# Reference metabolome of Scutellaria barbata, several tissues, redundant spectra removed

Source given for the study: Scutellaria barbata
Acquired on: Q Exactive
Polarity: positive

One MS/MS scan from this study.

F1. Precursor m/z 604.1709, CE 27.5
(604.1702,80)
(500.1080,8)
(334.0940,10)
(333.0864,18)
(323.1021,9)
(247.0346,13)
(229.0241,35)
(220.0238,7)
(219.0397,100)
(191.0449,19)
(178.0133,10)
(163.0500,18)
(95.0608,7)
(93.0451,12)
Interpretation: Fragments with one fitting formula: 95.0608 C5H7N2+, 93.0451 C5H5N2+. Candidate ion formulas, none certain: C26H30N5O10S+ (score 0.10, explains 100%).
